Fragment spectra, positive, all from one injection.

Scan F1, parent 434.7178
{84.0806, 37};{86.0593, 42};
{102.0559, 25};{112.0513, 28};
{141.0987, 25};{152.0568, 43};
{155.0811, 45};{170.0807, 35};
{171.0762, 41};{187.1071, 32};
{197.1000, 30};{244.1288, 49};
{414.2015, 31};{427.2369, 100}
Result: Fragments with one fitting formula: 171.0762 C7H11N2O3+, 102.0559 C4H8NO2+, 86.0593 C4H8NO+, 84.0806 C5H10N+. Retention 60 s.

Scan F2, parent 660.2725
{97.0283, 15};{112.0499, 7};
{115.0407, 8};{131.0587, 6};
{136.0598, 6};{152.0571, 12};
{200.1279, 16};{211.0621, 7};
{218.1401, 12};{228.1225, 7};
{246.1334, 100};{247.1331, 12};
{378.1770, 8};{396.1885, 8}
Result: Fragments with one fitting formula: 112.0499 C4H6N3O+. Ranked ion formulas (unconfirmed): C27H42N5O14+ (96% of fragment height). Retention 61 s.

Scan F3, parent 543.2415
{86.0593, 17} [C4H8NO+];{152.0591, 20};
{155.0785, 26};{171.0778, 52};
{187.1081, 100} [C8H15N2O3+];{189.0863, 15} [C7H13N2O4+];
{226.1205, 23};{228.1152, 21} [C15H16O2+•];
{244.1282, 50} [C10H18N3O4+];{318.1389, 13};
{357.1739, 93};{358.1772, 39};
{372.1860, 13};{414.2072, 18}
Result: C22H35N6O10+; most likely C22H34N6O10 as [M+H]+. No structure assigned. A better scan would help confirm this. Estimated probability 0.85. Retention 63 s.

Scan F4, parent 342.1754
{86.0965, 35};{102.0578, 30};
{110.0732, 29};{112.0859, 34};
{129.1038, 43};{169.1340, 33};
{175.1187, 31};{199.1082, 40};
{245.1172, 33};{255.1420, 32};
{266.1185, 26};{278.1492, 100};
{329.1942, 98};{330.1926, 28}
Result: Fragments with one fitting formula: 86.0965 C5H12N+. Retention 65 s.

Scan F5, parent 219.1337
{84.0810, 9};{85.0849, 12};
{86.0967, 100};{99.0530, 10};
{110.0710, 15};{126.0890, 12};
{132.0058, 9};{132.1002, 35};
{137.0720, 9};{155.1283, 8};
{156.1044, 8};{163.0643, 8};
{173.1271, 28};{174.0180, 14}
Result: C9H19N2O4+; most likely C9H18N2O4 as [M+H]+. No structure assigned. Retention 66 s.

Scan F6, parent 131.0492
{77.0398, 40};{78.0433, 4};
{78.9980, 3};{81.0356, 8};
{86.0966, 7};{95.0508, 12};
{99.0017, 3};{102.0440, 9};
{103.0543, 100} [C8H7+];{104.0605, 7};
{105.0452, 11};{118.9837, 3}
Result: The ion is C9H7O+. A better scan would help confirm this. Estimated probability 0.98. Retention 67 s.

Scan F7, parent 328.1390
{84.0806, 5} [C5H10N+];{120.0810, 100} [C8H10N+];
{127.0377, 6};{127.0880, 12};
{129.1038, 8};{130.0688, 5};
{132.0810, 13} [C9H10N+];{138.1008, 5};
{155.0799, 9};{161.0694, 6};
{166.0870, 54} [C9H12NO2+];{175.1188, 8};
{244.1044, 4};{264.1179, 6}
Result: C15H22NO7+; most likely C15H21NO7 as [M+H]+. No structure assigned. Estimated probability 0.78. Retention 70 s.

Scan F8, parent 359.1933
{84.0793, 38};{86.0601, 49} [C4H8NO+];
{86.0958, 56} [C5H12N+];{120.0663, 20} [C4H10NO3+];
{129.1032, 35} [C6H13N2O+];{138.0675, 14} [C8H10O2+•];
{143.1154, 14};{147.0761, 14} [C5H11N2O3+];
{147.1142, 21};{155.0820, 12} [C7H11N2O2+];
{187.1453, 13};{189.0856, 100};
{203.1034, 18} [C8H15N2O4+];{230.1107, 12}
Result: Tentative composition C15H27N4O6+. A better scan would help confirm this. Estimated probability 0.77. Retention 73 s.
Structure candidates for C15H26N4O6 [M+H]+, most likely first: CCC(C)C(NC(=O)CNC(=O)CNC(=O)C(C)NC(C)=O)C(=O)O (in silico) 0.08; COC(=O)C(C)NC(=O)C(C)NC(=O)C(C)NC(=O)C(C)NC(C)=O 0.03; other 0.89

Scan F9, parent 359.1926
{84.0456, 24};{84.0818, 17};
{86.0600, 57} [C4H8NO+];{86.0974, 19} [C5H12N+];
{98.0610, 12};{127.0867, 15} [C6H11N2O+];
{130.0483, 12};{130.0850, 13};
{141.1040, 12};{143.1178, 41} [C7H15N2O+];
{169.1001, 26};{169.1349, 21};
{189.0858, 100} [C7H13N2O4+];{201.1238, 14} [C9H17N2O3+]
Result: Tentative composition C15H27N4O6+. A better scan would help confirm this. Estimated probability 0.78. Retention 74 s.
Structure candidates for C15H26N4O6 [M+H]+, most likely first: CCC(C)C(NC(=O)CNC(=O)CNC(=O)C(C)NC(C)=O)C(=O)O (in silico) 0.08; COC(=O)C(C)NC(=O)C(C)NC(=O)C(C)NC(=O)C(C)NC(C)=O 0.03; other 0.89

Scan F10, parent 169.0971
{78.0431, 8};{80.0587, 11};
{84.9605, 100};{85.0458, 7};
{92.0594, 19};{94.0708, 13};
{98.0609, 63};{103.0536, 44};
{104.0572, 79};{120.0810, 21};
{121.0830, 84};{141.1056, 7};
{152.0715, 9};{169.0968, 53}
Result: Tentative composition C8H13N2O2+. Retention 75 s.

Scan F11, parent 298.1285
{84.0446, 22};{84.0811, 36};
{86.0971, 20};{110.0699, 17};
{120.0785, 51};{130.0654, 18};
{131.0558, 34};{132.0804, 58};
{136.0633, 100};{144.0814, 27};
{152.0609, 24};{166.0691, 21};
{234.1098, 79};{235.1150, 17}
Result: The ion is C14H20NO6+. A better scan would help confirm this. Retention 76 s.

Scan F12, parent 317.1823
{82.0640, 10};{84.0822, 31};
{86.0965, 88} [C5H12N+];{87.0964, 15};
{140.0769, 14};{143.1183, 100} [C7H15N2O+];
{147.0764, 16} [C5H11N2O3+];{152.0540, 16};
{171.1145, 15};{186.0627, 11} [C7H10N2O4+•];
{204.1078, 11};{208.1077, 11} [C10H14N3O2+];
{240.1505, 15};{250.0881, 13}
Result: C13H25N4O5+; most likely C13H24N4O5 as [M+H]+. No structure assigned. A better scan would help confirm this. Estimated probability 0.71. Retention 76 s.
Structure candidates for C13H24N4O5 [M+H]+, most likely first: Gly-Leu-Gln, CC(C)CC(NC(=O)CN)C(=O)NC(CCC(N)=O)C(=O)O 0.06; Gly-Ile-Gln, CCC(C)C(NC(=O)CN)C(=O)NC(CCC(N)=O)C(=O)O 0.03; CCC(C)C(NC(=O)CNC(=O)CN)C(=O)NC(C)C(=O)O 0.03; other 0.88

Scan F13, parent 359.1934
{85.0401, 7} [C3H5N2O+];{86.0588, 34};
{86.0966, 28} [C5H12N+];{129.1036, 8};
{132.1004, 11};{139.0868, 7} [C7H11N2O+];
{141.1018, 22} [C7H13N2O+];{143.1170, 23} [C7H15N2O+];
{147.0759, 9} [C5H11N2O3+];{155.0788, 6};
{169.1345, 12} [C9H17N2O+];{183.1532, 11};
{189.0859, 100} [C7H13N2O4+];{199.9990, 6}
Result: Tentative composition C15H27N4O6+. A better scan would help confirm this. Estimated probability 0.78. Retention 77 s.
Structure candidates for C15H26N4O6 [M+H]+, most likely first: CCC(C)C(NC(=O)CNC(=O)CNC(=O)C(C)NC(C)=O)C(=O)O (in silico) 0.08; COC(=O)C(C)NC(=O)C(C)NC(=O)C(C)NC(=O)C(C)NC(C)=O 0.03; other 0.89

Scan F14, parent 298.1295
{84.0804, 42} [C5H10N+];{91.0564, 20};
{120.0815, 66} [C8H10N+];{129.1010, 19};
{130.0647, 42} [C9H8N+];{132.0821, 38};
{136.0620, 100};{137.0595, 18} [C8H9O2+];
{168.0819, 20};{170.0989, 23};
{186.0909, 22} [C12H12NO+];{232.0965, 22} [C13H14NO3+];
{234.1113, 46} [C13H16NO3+];{250.1056, 45}
Result: C14H20NO6+; most likely C14H19NO6 as [M+H]+. No structure assigned. Estimated probability 0.89. Retention 77 s.
Structure candidates for C14H19NO6 [M+H]+, most likely first: O=C(O)C(Cc1ccccc1)NCC(=O)C(O)C(O)CO 0.22; O=C(O)C(Cc1ccccc1)NCC1(O)OCC(O)C1O 0.10; O=CC(NC(Cc1ccccc1)C(=O)O)C(O)C(O)CO (in silico) 0.03; other 0.65

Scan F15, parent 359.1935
{84.0793, 7};{85.0416, 10};
{86.0595, 54} [C4H8NO+];{86.0979, 35};
{126.0518, 6};{129.0987, 11};
{141.1000, 9};{143.1181, 15} [C7H15N2O+];
{169.1003, 17} [C13H13+];{169.1327, 20} [C9H17N2O+];
{181.1322, 6};{189.0875, 100} [C7H13N2O4+];
{190.0897, 12};{232.9145, 6}
Result: Tentative composition C15H27N4O6+. A better scan would help confirm this. Estimated probability 0.73. Retention 77 s.
Structure candidates for C15H26N4O6 [M+H]+, most likely first: CC(C)CC(NC(=O)CN)C(=O)N1CC(O)CC1C(=O)NCC(=O)O (in silico) 0.07; CCC(C)C(NC(=O)CN)C(=O)N1CC(O)CC1C(=O)NCC(=O)O (in silico) 0.03; other 0.90

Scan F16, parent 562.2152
{115.0459, 20};{120.0816, 22} [C8H10N+];
{131.0809, 15};{232.1471, 15} [C15H20O2+•];
{234.1102, 45};{252.1061, 15};
{262.1079, 32} [C14H16NO4+];{280.1179, 100} [C14H18NO5+];
{281.1190, 45};{289.1121, 14} [C9H21O10+];
{298.1254, 29};{356.4384, 14};
{391.2133, 15} [C22H31O6+];{412.1562, 25}
Result: Tentative composition C24H36NO14+. A better scan would help confirm this. Estimated probability 0.71. Retention 79 s.

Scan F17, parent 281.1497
{84.0803, 51} [C5H10N+];{85.0467, 15};
{95.0601, 15} [C5H7N2+];{107.0485, 24} [C7H7O+];
{110.0710, 27};{116.0728, 12};
{119.0482, 21} [C8H7O+];{129.1028, 27} [C6H13N2O+];
{136.0751, 100} [C8H10NO+];{137.0758, 20};
{146.0599, 40} [C9H8NO+];{165.0603, 21};
{180.0792, 15} [C10H12O3+•];{234.1121, 14} [C13H16NO3+]
Result: Tentative composition C14H21N2O4+. Estimated probability 0.59. Retention 83 s.
Structure candidates for C14H20N2O4 [M+H]+, most likely first: Tyrosyl-Valine, CC(C)C(NC(=O)C(N)Cc1ccc(O)cc1)C(=O)O 0.07; NC(Cc1ccc(O)cc1)C(=O)NCCCCC(=O)O 0.03; CCCC(NC(=O)C(N)Cc1ccc(O)cc1)C(=O)O (in silico) 0.03; other 0.87

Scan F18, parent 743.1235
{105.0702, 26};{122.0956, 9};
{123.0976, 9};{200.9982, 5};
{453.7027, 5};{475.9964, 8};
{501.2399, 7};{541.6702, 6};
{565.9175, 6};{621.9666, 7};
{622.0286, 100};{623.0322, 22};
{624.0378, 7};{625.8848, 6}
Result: Fragments with one fitting formula: 122.0956 C8H12N+, 105.0702 C8H9+. Retention 86 s.

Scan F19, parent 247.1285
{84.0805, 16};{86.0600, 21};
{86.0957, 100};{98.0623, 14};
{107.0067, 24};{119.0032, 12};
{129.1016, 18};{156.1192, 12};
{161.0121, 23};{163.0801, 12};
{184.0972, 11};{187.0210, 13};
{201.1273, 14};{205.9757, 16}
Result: Tentative composition C10H19N2O5+. Much of the strong signal is not assigned to this ion. Retention 92 s.

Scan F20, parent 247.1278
{86.0971, 100} [C5H12N+];{96.0393, 8};
{108.0572, 12} [C7H8O+•];{110.0244, 11} [C5H4NO2+];
{112.9871, 11} [C4HO4+];{114.0937, 10};
{120.0807, 9} [C8H10N+];{132.1038, 9};
{142.9991, 24};{158.0114, 10};
{164.9749, 10};{194.0313, 9};
{201.1185, 17};{243.0531, 16}
Result: C10H19N2O5+; most likely C10H18N2O5 as [M+H]+. No structure assigned. A better scan would help confirm this. Estimated probability 0.71. Retention 95 s.
Structure candidates for C10H18N2O5 [M+H]+, most likely first: aspartylleucine, CC(C)CC(NC(=O)C(N)CC(=O)O)C(=O)O 0.12; beta-Aspartylleucine, CC(C)CC(NC(=O)CC(N)C(=O)O)C(=O)O 0.05; Asp-Ile, CCC(C)C(NC(=O)C(N)CC(=O)O)C(=O)O 0.04; Leu-Asp, CC(C)CC(N)C(=O)NC(CC(=O)O)C(=O)O 0.03; other 0.76

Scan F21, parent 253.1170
{85.0524, 8};{85.0893, 6};
{120.0804, 100} [C8H10N+];{121.0823, 12};
{130.0948, 5};{136.9306, 7};
{144.0847, 13};{166.0864, 17} [C9H12NO2+];
{183.9131, 6};{195.1080, 6};
{206.1295, 7};{207.1112, 8};
{209.9552, 6};{242.0762, 5}
Result: C12H17N2O4+; most likely C12H16N2O4 as [M+H]+. No structure assigned. A better scan would help confirm this. Estimated probability 0.84. Retention 99 s.
Structure candidates for C12H16N2O4 [M+H]+, most likely first: Ser-phe, NC(CO)C(=O)NC(Cc1ccccc1)C(=O)O 0.06; H-Phe-Ser-OH, NC(Cc1ccccc1)C(=O)NC(CO)C(=O)O 0.05; NCC(O)C(=O)NC(Cc1ccccc1)C(=O)O (in silico) 0.03; other 0.86

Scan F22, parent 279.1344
{84.0452, 10} [C4H6NO+];{84.0819, 25};
{84.9613, 12};{91.0541, 32} [C7H7+];
{104.0483, 11};{107.0479, 7};
{116.0712, 33} [C5H10NO2+];{119.0475, 29};
{136.0761, 100} [C8H10NO+];{137.0741, 14};
{152.1517, 8};{155.9976, 8};
{182.1346, 11};{201.9263, 12}
Result: C14H19N2O4+; most likely C14H18N2O4 as [M+H]+. No structure assigned. Class: Carboxylic acids and derivatives. Estimated probability 0.81. Retention 100 s.
Structure candidates for C14H18N2O4 [M+H]+, most likely first: tyrosyl-proline, NC(Cc1ccc(O)cc1)C(=O)N1CCCC1C(=O)O 0.10; other 0.90

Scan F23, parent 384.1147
{84.0805, 17} [C5H10N+];{86.0972, 22} [C5H12N+];
{126.0961, 17};{136.0613, 30};
{136.0763, 28} [C8H10NO+];{140.0825, 26} [C6H10N3O+];
{162.0748, 26};{173.1360, 16};
{188.0531, 24} [C5H8N4O4+•];{215.1417, 32};
{234.0625, 18} [C9H8N5O3+];{252.0715, 100};
{253.0777, 19};{301.0413, 21} [C9H9N4O8+]
Result: Likely S-N6-succinyladenosine, O=C(O)CC(Nc1ncnc2c1ncn2C1OC(CO)C(O)C1O)C(=O)O (C14H17N5O8, [M+H]+). Estimated probability 0.87. Retention 103 s.
Structure candidates for C14H17N5O8 [M+H]+, most likely first: S-N6-succinyladenosine, O=C(O)CC(Nc1ncnc2c1ncn2C1OC(CO)C(O)C1O)C(=O)O 0.87; other 0.13

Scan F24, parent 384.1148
{84.0813, 19} [C5H10N+];{87.0656, 12};
{110.0690, 19};{127.0849, 14};
{136.0729, 24};{140.0784, 12};
{162.0779, 24} [C7H8N5+];{176.1154, 11};
{188.0560, 19};{192.0529, 13} [C9H8N2O3+•];
{252.0716, 100};{268.1246, 14};
{272.1751, 11};{286.1477, 22}
Result: Likely S-N6-succinyladenosine, O=C(O)CC(Nc1ncnc2c1ncn2C1OC(CO)C(O)C1O)C(=O)O (C14H17N5O8, [M+H]+). Estimated probability 0.79. Retention 105 s.
Structure candidates for C14H17N5O8 [M+H]+, most likely first: S-N6-succinyladenosine, O=C(O)CC(Nc1ncnc2c1ncn2C1OC(CO)C(O)C1O)C(=O)O 0.79; other 0.21

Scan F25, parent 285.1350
{81.0454, 8} [C4H5N2+];{82.0526, 19};
{83.0599, 13} [C4H7N2+];{84.0824, 28};
{85.0294, 8};{86.0971, 11} [C5H12N+];
{110.0716, 100} [C5H8N3+];{116.0695, 8};
{120.0798, 18} [C8H10N+];{127.0872, 10} [C6H11N2O+];
{212.1181, 27} [C13H14N3+];{213.1279, 10};
{227.8816, 8};{285.1371, 25} [C15H17N4O2+ (precursor)]
Result: C15H17N4O2+; most likely C15H16N4O2 as [M+H]+. No structure assigned. A better scan would help confirm this. Estimated probability 0.71. Retention 110 s.
Structure candidates for C15H16N4O2 [M+H]+, most likely first: CYCLO(-HIS-PHE), O=C1NC(Cc2cnc[nH]2)C(=O)NC1Cc1ccccc1 0.24; other 0.76

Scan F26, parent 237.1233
{86.0950, 4};{91.0548, 11} [C7H7+];
{104.0596, 4};{106.0720, 5};
{107.0468, 11};{120.0806, 100} [C8H10N+];
{121.0844, 19};{134.0972, 6} [C9H12N+];
{143.0712, 4};{151.1012, 4};
{166.0850, 40};{183.9066, 4};
{201.9300, 4};{203.9430, 4}
Result: C12H17N2O3+; most likely C12H16N2O3 as [M+H]+. No structure assigned. Class: Carboxylic acids and derivatives. A better scan would help confirm this. Estimated probability 0.90. Retention 115 s.
Structure candidates for C12H16N2O3 [M+H]+, most likely first: Ala-phe, CC(N)C(=O)NC(Cc1ccccc1)C(=O)O 0.15; other 0.85

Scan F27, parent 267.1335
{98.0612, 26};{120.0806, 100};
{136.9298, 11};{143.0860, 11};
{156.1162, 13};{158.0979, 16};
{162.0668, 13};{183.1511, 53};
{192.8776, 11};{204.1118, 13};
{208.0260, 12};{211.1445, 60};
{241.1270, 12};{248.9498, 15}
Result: Tentative composition C13H19N2O4+. Retention 117 s.

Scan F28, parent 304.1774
{86.0970, 7} [C5H12N+];{91.0544, 12} [C7H7+];
{98.0614, 18};{120.0819, 14};
{129.1014, 6} [C6H13N2O+];{130.0632, 5};
{175.0842, 25} [C8H9N5+•];{200.1079, 27} [C13H14NO+];
{217.1331, 42} [C13H17N2O+];{218.1358, 10};
{244.1457, 5} [C14H18N3O+];{245.1280, 100} [C14H17N2O2+];
{246.1327, 8};{304.1775, 33} [C15H22N5O2+ (precursor)]
Result: [M+H]+ of C15H21N5O2; probably N=C(N)NCCCC1NC(=O)C(Cc2ccccc2)NC1=O or a near isomer. Class: Carboxylic acids and derivatives. Estimated probability 0.76. Retention 118 s.
Structure candidates for C15H21N5O2 [M+H]+, most likely first: N=C(N)NCCCC1NC(=O)C(Cc2ccccc2)NC1=O 0.76; other 0.24

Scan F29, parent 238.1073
{84.0791, 11};{103.0543, 25} [C8H7+];
{105.0706, 25} [C8H9+];{115.0542, 11} [C9H7+];
{119.0726, 18} [C8H9N+•];{120.0811, 100} [C8H10N+];
{121.0841, 25};{129.1037, 10};
{130.0692, 17};{132.0802, 62} [C9H10N+];
{133.0831, 20};{135.0773, 9};
{166.0816, 16};{192.0998, 34}
Result: C12H16NO4+; most likely C12H15NO4 as [M+H]+. No structure assigned. A better scan would help confirm this. Estimated probability 0.75. Retention 122 s.
Structure candidates for C12H15NO4 [M+H]+, most likely first: 2-[(2-methoxyacetyl)amino]-3-phenylpropanoic acid, COCC(=O)NC(Cc1ccccc1)C(=O)O 0.19; N-lactoyl-phenylalanine, CC(O)C(=O)NC(Cc1ccccc1)C(=O)O 0.06; other 0.75

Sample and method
Acquired on: maXis
Preparation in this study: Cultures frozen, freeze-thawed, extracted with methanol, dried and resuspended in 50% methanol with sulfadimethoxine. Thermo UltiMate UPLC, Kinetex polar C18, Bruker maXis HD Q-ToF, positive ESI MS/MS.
Medium: fecal culture medium with bile salts
Strain: Prevotella nigrescens CC14M
Run type: medium control
Method: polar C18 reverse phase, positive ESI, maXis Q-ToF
Time: 72 h anaerobic incubation
Extract: methanol
Dataset: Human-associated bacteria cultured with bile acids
